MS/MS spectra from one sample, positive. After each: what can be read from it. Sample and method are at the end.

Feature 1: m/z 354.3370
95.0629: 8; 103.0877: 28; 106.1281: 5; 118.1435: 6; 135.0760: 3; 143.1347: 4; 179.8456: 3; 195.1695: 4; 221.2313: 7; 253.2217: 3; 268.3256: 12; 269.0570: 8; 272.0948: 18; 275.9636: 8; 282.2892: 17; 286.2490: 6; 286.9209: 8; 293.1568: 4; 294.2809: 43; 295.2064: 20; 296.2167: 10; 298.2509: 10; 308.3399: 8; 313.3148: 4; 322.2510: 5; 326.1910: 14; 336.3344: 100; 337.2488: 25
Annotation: Ion formula probably C22H44NO2+. Much of the strong signal is not assigned to this ion. Observed at 1588 s.

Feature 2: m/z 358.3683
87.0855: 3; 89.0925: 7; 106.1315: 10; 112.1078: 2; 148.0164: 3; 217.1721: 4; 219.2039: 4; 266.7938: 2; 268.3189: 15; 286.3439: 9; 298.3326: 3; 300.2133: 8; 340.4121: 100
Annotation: Ion formula probably C22H48NO2+. Observed at 1582 s.

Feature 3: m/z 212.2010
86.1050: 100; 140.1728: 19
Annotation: Ion formula probably C13H26NO+. Much of the strong signal is not assigned to this ion. Observed at 1614 s.

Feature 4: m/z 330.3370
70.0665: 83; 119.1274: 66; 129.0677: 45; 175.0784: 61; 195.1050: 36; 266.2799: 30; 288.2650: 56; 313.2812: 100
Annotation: Ion C20H44NO2+, likely [M+NH4]+ of C20H40O2; structure open. Much of the strong signal is not assigned to this ion. Observed at 1589 s.

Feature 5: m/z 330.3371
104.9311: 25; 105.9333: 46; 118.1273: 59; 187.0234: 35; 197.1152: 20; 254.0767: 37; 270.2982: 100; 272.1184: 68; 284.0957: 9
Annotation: Ion formula probably C20H44NO2+. Much of the strong signal is not assigned to this ion. Observed at 1615 s.

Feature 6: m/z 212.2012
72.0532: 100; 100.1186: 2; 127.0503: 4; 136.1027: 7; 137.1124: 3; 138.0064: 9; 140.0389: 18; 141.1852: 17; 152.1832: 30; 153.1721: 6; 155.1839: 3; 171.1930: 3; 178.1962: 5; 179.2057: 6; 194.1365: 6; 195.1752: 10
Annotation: Ion formula probably C13H26NO+. Much of the strong signal is not assigned to this ion. Observed at 1574 s.

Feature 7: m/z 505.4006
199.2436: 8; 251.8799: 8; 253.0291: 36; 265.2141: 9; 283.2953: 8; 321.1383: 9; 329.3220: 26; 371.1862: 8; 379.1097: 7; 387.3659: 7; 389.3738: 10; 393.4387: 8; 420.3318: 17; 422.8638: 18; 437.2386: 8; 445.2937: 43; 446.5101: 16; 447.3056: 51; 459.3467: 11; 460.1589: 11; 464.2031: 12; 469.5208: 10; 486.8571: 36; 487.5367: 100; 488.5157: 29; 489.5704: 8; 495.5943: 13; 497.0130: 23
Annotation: Ion formula probably C30H53N2O4+. A better scan would help confirm this. Much of the strong signal is not assigned to this ion. Observed at 1587 s.

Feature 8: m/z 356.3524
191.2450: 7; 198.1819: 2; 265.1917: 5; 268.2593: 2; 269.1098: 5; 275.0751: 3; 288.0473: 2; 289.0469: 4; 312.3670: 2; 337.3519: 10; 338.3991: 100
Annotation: Ion formula probably C22H46NO2+. Much of the strong signal is not assigned to this ion. Observed at 1566 s.

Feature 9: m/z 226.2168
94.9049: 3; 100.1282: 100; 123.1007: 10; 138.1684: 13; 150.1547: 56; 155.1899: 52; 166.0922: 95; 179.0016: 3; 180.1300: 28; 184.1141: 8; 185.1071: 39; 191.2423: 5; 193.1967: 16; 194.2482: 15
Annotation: Ion formula probably C14H28NO+. A better scan would help confirm this. Much of the strong signal is not assigned to this ion. Observed at 1606 s.

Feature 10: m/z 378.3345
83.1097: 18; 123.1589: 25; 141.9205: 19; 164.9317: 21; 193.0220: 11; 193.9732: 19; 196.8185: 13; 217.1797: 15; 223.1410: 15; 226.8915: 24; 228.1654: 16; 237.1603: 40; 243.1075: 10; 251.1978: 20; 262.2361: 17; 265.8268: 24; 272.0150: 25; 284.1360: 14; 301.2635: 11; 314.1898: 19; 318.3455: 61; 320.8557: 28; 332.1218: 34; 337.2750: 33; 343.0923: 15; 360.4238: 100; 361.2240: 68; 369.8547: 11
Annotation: Ion formula probably C22H45NNaO2+. Another ion of the same compound would help confirm this. Much of the strong signal is not assigned to this ion. Observed at 1588 s.

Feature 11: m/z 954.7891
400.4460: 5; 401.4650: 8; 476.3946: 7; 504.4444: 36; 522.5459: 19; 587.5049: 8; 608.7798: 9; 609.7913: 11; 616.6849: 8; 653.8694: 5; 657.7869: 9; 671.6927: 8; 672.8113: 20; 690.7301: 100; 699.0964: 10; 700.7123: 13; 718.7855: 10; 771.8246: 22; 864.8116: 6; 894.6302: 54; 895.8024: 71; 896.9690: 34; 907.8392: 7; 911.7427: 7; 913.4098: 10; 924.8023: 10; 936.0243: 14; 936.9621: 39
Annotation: Ion formula probably C56H109NO8P+. Another ion of the same compound would help confirm this. Observed at 1589 s.

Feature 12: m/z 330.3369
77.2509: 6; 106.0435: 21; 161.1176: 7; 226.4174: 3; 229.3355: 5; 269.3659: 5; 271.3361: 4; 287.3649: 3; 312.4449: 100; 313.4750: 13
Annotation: Ion formula C20H44NO2+; adduct and structure open. Much of the strong signal is not assigned to this ion. Observed at 1580 s.

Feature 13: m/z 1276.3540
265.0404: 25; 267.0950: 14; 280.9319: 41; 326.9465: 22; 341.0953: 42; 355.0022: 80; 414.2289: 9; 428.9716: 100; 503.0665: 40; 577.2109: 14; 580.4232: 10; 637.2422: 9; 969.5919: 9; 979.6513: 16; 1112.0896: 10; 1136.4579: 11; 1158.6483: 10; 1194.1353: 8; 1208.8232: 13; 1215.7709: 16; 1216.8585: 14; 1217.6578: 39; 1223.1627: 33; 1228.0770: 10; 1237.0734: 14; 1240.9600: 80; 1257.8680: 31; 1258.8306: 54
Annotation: Likely siloxane background ion. A better scan would help confirm this. Observed at 1581 s.

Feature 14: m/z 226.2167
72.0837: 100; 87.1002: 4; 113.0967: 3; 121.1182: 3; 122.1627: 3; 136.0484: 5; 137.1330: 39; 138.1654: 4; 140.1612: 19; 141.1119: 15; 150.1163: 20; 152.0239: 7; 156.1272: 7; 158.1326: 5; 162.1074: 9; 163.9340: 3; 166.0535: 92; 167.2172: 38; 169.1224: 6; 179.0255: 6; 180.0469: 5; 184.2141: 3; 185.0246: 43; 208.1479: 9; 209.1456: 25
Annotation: Ion formula probably C14H28NO+. Much of the strong signal is not assigned to this ion. Observed at 1567 s.

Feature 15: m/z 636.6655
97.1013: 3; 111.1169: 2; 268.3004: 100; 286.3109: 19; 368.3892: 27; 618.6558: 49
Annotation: Tentatively N-[(2S,3R)-3-hydroxyoctadecan-2-yl]tetracosanamide, CCCCCCCCCCCCCCCCCCCCCCCC(=O)NC(C)C(O)CCCCCCCCCCCCCCC or a related isomer (C42H85NO2, [M+H]+). Observed at 1567 s.
Candidates for C42H85NO2 [M+H]+, with the chance of each: N-[(2S,3R)-3-hydroxyoctadecan-2-yl]tetracosanamide, CCCCCCCCCCCCCCCCCCCCCCCC(=O)NC(C)C(O)CCCCCCCCCCCCCCC 53%; N-(1-hydroxyoctadecan-2-yl)tetracosanamide, CCCCCCCCCCCCCCCCCCCCCCCC(=O)NC(CO)CCCCCCCCCCCCCCCC 5%; not listed 42%
Annotated peaks: 618.6558: C42H84NO+; 368.3892: C24H50NO+; 286.3109: C18H40NO+; 268.3004: C18H38N+

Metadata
Source: Homo sapiens
Mass spectrometer: LTQ Orbitrap Velos
Preparation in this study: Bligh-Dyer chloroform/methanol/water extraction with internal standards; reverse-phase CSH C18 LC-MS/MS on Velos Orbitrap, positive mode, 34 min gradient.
Time: 48 h
Treatment: viral protein orf10 plasmid
Strain: HEK293T
Material: cells
Data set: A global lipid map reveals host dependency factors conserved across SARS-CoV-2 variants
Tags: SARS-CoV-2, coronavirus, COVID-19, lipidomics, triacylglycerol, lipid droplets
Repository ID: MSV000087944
